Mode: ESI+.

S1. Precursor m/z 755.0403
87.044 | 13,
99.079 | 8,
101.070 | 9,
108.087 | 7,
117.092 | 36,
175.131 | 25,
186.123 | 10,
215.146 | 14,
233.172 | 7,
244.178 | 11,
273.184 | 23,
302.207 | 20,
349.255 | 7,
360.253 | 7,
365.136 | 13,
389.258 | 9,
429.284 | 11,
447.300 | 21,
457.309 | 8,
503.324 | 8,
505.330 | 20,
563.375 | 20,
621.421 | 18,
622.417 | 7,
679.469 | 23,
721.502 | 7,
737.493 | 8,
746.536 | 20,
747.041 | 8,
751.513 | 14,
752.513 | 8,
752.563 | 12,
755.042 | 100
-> By mass alone: 117.092 C6H13O2+, 87.044 C4H7O2+. It comes off at 504 s.

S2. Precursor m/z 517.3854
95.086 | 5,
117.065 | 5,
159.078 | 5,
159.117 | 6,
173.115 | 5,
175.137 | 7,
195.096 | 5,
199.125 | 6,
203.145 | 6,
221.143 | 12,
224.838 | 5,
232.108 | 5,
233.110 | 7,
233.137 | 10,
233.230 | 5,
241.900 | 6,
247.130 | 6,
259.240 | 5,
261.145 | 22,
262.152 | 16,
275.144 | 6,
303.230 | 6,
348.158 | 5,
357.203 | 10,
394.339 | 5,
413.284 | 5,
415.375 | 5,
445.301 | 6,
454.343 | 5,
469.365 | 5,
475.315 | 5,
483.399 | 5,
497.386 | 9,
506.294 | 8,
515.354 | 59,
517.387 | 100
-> The ion is C30H54NaO5+. This scan alone may not settle the call. It comes off at 505 s.

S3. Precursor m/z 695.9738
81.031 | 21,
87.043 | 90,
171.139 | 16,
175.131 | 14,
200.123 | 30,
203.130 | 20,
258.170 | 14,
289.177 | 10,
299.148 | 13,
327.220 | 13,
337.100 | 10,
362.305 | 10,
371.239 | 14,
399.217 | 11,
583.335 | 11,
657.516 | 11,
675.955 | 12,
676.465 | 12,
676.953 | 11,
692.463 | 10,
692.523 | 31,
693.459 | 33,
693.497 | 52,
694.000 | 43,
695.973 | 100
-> By mass alone: 171.139 C10H19O2+, 87.043 C4H7O2+. It comes off at 505 s.

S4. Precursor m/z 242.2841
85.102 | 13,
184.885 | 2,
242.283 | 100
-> Best ion formula, uncertain: C16H36N+. Likely class: Organonitrogen compounds. This scan alone may not settle the call. Confidence 0.85. It comes off at 506 s.
Annotated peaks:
- 242.283 C16H36N+ (precursor)
- 85.102 C6H13+

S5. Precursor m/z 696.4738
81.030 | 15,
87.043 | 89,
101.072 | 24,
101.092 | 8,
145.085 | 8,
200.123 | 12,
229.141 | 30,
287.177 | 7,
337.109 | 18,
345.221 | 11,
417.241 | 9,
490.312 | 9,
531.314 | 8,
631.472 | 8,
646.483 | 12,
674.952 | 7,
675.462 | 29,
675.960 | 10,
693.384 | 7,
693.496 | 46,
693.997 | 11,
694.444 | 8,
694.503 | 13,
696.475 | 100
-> By mass alone: 101.072 C4H9N2O+, 87.043 C4H7O2+. It comes off at 507 s.

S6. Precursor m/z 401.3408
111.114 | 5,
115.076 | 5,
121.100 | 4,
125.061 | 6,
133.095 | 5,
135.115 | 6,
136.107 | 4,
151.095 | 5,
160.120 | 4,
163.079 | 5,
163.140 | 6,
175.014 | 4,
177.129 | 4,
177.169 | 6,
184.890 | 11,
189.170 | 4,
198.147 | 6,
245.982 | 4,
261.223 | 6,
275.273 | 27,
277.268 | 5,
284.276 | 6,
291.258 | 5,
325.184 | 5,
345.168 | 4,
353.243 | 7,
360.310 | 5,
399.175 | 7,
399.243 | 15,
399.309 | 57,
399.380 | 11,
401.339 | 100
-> Best ion formula, uncertain: C27H45O2+. It comes off at 508 s.

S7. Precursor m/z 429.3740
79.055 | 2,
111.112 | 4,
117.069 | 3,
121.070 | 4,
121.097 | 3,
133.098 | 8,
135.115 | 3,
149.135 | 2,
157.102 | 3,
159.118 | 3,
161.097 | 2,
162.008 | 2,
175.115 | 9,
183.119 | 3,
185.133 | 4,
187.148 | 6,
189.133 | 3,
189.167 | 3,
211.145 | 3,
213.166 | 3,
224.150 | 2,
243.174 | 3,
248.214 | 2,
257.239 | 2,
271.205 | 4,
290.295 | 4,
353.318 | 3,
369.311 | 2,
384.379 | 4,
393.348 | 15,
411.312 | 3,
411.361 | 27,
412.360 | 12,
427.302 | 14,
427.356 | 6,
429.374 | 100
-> Best ion formula, uncertain: C29H49O2+. It comes off at 509 s.

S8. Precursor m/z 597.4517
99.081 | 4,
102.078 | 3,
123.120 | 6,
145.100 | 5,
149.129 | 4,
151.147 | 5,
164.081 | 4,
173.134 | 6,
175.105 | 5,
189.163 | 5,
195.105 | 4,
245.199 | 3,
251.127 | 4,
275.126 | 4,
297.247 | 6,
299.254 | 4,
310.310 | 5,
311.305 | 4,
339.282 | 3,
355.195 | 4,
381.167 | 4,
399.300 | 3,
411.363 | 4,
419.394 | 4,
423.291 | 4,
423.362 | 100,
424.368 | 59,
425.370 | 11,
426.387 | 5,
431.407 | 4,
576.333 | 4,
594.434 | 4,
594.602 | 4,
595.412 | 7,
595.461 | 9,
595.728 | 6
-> Best ion formula, uncertain: C38H61O5+. Confidence 0.89. It comes off at 511 s.
Annotated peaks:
- 424.368 C30H48O+•
- 423.362 C30H47O+
- 423.291 C28H39O3+
- 189.163 C14H21+

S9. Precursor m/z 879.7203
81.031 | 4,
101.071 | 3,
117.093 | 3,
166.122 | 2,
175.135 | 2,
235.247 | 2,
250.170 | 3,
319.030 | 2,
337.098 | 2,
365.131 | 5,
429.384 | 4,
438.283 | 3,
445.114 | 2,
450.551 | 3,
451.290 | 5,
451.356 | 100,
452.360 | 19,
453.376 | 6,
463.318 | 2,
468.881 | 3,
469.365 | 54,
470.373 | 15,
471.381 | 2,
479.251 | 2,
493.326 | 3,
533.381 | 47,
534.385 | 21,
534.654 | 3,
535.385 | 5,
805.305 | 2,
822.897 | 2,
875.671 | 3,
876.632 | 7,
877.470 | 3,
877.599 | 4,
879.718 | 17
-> Best ion formula, uncertain: C58H96NaO4+. Likely class: Steroids and steroid derivatives. Confidence 0.88. It comes off at 511 s.

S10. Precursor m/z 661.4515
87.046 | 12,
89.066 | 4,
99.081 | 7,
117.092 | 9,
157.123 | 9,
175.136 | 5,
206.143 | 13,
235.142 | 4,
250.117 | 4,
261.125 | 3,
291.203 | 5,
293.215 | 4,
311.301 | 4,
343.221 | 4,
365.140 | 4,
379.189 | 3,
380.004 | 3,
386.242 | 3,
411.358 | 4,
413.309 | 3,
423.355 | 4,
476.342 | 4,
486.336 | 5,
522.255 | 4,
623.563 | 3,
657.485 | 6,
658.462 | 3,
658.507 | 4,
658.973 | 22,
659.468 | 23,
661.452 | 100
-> By mass alone: 157.123 C9H17O2+, 99.081 C6H11O+. It comes off at 512 s.

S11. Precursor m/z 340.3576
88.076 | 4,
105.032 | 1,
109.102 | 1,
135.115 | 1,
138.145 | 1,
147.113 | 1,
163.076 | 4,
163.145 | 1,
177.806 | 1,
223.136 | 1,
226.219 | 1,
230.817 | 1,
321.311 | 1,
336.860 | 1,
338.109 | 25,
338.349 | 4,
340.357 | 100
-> Best ion formula, uncertain: C22H46NO+. This scan alone may not settle the call. It comes off at 514 s.

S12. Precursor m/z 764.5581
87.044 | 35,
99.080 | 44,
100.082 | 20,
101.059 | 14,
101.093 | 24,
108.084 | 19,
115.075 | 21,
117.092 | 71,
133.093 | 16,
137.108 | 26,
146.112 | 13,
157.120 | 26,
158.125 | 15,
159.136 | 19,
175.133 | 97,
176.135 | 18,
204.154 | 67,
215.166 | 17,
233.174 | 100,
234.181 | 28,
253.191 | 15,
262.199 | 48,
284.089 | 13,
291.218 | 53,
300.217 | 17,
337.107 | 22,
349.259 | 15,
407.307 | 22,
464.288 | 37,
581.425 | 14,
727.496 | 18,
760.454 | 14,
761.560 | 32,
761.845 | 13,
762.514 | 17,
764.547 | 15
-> Best ion formula, uncertain: C44H79NO7P+. This scan alone may not settle the call. It comes off at 515 s.

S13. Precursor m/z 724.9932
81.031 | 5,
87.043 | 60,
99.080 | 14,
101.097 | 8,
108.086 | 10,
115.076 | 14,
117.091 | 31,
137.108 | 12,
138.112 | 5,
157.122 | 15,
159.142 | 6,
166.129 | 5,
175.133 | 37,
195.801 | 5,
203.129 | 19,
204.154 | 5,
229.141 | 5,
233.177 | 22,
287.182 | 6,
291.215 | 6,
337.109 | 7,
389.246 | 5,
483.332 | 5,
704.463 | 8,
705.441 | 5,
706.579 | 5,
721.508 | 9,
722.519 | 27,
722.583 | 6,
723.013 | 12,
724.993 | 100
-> By mass alone: 137.108 C8H13N2+, 115.076 C6H11O2+. It comes off at 516 s.

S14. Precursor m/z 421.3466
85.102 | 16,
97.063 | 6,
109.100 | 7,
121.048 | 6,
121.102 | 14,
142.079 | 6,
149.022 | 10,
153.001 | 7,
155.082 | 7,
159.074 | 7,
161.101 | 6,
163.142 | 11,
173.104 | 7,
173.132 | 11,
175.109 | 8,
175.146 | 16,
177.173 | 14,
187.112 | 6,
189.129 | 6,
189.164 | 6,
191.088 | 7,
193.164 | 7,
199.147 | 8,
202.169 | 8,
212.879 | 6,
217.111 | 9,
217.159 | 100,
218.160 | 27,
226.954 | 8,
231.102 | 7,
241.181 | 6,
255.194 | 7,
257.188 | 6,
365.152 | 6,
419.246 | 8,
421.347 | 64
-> Best ion formula, uncertain: C30H45O+. Confidence 0.63. It comes off at 518 s.
Annotated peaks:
- 421.347 C30H45O+ (precursor)
- 217.159 C15H21O+
- 199.147 C15H19+
- 189.164 C14H21+
- 189.129 C13H17O+
- 187.112 C13H15O+
- 173.132 C13H17+
- 121.102 C9H13+
- 85.102 C6H13+

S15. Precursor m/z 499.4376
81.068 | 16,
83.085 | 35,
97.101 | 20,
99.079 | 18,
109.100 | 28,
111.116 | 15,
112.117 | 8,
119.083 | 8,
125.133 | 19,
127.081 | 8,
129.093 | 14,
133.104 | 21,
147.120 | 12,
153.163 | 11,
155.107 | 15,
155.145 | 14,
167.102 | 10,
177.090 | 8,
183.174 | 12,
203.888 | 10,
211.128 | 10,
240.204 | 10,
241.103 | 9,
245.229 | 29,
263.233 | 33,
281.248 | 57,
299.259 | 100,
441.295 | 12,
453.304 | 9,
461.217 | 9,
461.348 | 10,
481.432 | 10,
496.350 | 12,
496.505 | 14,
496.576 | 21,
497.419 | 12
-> Best ion formula, uncertain: C30H59O5+. This scan alone may not settle the call. It comes off at 518 s.

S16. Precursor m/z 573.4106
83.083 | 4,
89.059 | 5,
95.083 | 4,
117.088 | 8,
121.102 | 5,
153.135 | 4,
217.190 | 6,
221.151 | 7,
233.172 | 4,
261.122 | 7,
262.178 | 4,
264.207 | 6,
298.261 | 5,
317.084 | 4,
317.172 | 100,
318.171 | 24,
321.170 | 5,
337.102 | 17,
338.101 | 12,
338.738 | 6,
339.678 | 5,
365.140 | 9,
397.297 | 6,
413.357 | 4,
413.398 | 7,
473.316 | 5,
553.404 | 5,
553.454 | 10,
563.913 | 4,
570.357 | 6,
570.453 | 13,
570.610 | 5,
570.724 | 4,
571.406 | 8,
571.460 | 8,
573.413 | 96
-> Best ion formula, uncertain: C33H58NaO6+. This scan alone may not settle the call. Confidence 0.76. It comes off at 519 s.
Annotated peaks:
- 573.413 C33H58NaO6+ (precursor)
- 413.398 C26H53O3+
- 397.297 C23H41O5+
- 321.170 C18H25O5+
- 317.172 C17H26NaO4+
- 221.151 C12H22NaO2+
- 121.102 C9H13+

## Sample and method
MS platform: maXis
Run details: run type: blank
Project: Danone fermentation study
MassIVE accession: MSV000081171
